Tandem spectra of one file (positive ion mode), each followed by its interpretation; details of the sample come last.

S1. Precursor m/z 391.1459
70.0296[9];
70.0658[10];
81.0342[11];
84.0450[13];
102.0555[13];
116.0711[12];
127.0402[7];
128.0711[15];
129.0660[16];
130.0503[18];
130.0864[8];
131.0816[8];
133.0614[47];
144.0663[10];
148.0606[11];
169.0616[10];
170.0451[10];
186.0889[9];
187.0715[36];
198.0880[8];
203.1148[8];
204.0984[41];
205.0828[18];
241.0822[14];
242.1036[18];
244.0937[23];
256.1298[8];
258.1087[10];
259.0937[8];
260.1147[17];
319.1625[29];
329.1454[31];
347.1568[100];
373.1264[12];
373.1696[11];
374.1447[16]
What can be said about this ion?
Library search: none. Candidate ion formulas, none certain: C14H23N4O9+ (93% of fragment height). Neutral losses: CO2 to 347.1568. Fragments with one fitting formula: 169.0616 C7H9N2O3+, 144.0663 C6H10NO3+, 131.0816 C5H11N2O2+, 130.0503 C5H8NO3+, 129.0660 C5H9N2O2+, 128.0711 C6H10NO2+, 127.0402 C6H7O3+, 116.0711 C5H10NO2+, 102.0555 C4H8NO2+, 84.0450 C4H6NO+, 81.0342 C5H5O+, 70.0658 C4H8N+, 70.0296 C3H4NO+. Retention time: 2.3 min.

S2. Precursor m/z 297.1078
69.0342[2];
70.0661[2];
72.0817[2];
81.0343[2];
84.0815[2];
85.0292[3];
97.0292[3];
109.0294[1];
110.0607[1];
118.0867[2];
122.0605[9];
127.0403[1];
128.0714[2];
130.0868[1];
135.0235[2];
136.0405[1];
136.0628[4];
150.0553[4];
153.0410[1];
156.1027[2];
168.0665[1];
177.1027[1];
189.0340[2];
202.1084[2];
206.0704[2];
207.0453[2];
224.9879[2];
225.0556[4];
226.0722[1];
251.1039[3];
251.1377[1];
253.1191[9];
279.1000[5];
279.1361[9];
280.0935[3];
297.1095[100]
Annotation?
Best ion formula, uncertain: C13H17N2O6+. Retention time: 2.3 min.
Peak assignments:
69.0342 C4H5O+
70.0661 C4H8N+
72.0817 C4H10N+
81.0343 C5H5O+
84.0815 C5H10N+
85.0292 C4H5O2+
97.0292 C5H5O2+
109.0294 C6H5O2+
110.0607 C6H8NO+
118.0867 C5H12NO2+
122.0605 C7H8NO+
127.0403 C6H7O3+
128.0714 C6H10NO2+
130.0868 C6H12NO2+
136.0405 C7H6NO2+
136.0628 C7H8N2O+•
150.0553 C8H8NO2+
153.0410 C4H9O6+
156.1027 C8H14NO2+
168.0665 C8H10NO3+
177.1027 C10H13N2O+
206.0704 C10H10N2O3+•
226.0722 C10H12NO5+ loss of C3H5NO
251.1039 C12H15N2O4+ loss of CH2O2
253.1191 C12H17N2O4+ loss of CO2
297.1095 C13H17N2O6+ (precursor)

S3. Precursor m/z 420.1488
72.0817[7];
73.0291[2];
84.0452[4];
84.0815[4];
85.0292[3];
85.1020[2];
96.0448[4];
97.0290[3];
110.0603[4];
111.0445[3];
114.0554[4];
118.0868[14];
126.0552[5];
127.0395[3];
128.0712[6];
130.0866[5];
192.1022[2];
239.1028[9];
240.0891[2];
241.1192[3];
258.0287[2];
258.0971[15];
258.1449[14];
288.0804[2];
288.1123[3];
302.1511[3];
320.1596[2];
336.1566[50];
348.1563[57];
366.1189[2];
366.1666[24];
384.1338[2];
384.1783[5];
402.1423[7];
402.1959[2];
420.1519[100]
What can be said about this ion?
Best ion formula, uncertain: C17H26NO11+. This scan alone may not settle the call. Retention time: 2.3 min.

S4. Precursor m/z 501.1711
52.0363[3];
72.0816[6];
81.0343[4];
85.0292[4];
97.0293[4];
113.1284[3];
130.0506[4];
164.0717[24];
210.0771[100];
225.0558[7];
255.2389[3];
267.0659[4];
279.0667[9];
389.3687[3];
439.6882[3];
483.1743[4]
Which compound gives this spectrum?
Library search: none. Candidate ion formulas, none certain: C21H29N2O12+ (68% of fragment height). If C21H29N2O12+: assigned ions: 267.0659 C16H11O4+, 225.0558 C14H9O3+, 210.0771 C10H12NO4+, 164.0717 C9H10NO2+, 130.0506 C5H8NO3+, 97.0293 C5H5O2+, 85.0292 C4H5O2+, 72.0816 C4H10N+. Retention time: 2.3 min.

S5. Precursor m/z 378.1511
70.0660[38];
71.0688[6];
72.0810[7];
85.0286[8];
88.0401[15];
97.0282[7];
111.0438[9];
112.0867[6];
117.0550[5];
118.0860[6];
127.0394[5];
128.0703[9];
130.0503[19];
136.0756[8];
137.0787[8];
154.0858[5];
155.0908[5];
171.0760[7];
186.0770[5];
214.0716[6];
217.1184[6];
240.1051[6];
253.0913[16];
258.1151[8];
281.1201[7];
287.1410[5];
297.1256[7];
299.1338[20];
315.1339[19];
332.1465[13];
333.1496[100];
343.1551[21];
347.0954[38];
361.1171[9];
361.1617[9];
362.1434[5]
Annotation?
Best ion formula, uncertain: C14H24N3O9+. This scan alone may not settle the call. Retention time: 2.3 min.

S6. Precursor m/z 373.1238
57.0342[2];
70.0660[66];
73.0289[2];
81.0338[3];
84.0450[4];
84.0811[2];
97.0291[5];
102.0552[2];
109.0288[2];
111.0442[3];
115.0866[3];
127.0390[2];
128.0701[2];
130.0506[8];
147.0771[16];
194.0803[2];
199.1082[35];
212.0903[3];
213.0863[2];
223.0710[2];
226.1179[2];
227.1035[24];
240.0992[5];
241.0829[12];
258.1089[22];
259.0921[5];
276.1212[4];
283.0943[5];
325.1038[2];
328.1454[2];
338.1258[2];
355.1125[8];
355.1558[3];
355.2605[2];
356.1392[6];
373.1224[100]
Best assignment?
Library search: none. No confident formula. Neutral losses: C5H8O4 to 241.0829. Fragments with one fitting formula: 147.0771 C5H11N2O3+, 130.0506 C5H8NO3+, 97.0291 C5H5O2+, 84.0450 C4H6NO+, 70.0660 C4H8N+. Possible markers: 70.0660 (proline immonium). Retention time: 2.3 min.

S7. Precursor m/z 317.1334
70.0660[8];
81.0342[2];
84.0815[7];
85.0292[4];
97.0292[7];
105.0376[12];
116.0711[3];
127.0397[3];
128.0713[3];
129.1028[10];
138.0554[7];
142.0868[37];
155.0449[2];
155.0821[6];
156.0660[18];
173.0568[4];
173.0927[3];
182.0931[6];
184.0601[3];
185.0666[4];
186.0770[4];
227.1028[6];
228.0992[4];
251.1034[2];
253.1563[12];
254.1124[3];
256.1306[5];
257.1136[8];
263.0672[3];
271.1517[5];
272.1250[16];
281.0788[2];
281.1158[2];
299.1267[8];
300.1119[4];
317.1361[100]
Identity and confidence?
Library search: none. No confident formula. Neutral losses: C2H4O2 to 257.1136, C6H10O5 to 155.0821. Fragments with one fitting formula: 173.0927 C7H13N2O3+, 156.0660 C7H10NO3+, 155.0821 C7H11N2O2+, 142.0868 C7H12NO2+, 138.0554 C7H8NO2+, 129.1028 C6H13N2O+, 128.0713 C6H10NO2+, 127.0397 C6H7O3+, 116.0711 C5H10NO2+, 97.0292 C5H5O2+, 85.0292 C4H5O2+, 84.0815 C5H10N+, 81.0342 C5H5O+, 70.0660 C4H8N+. Possible markers: 84.0815 (lysine or pipecolate immonium), 70.0660 (proline immonium). Retention time: 2.3 min.

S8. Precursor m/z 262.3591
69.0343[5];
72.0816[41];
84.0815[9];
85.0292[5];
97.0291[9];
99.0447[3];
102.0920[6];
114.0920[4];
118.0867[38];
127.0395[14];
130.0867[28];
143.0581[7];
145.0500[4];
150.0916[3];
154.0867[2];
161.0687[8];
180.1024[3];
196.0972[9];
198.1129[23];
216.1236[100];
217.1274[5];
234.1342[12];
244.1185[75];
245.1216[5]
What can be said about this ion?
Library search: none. No confident formula. Retention time: 2.3 min.

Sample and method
Source given for the study: cereal vinegar sediment (food)
Mass spectrometer: Q Exactive HF-X
This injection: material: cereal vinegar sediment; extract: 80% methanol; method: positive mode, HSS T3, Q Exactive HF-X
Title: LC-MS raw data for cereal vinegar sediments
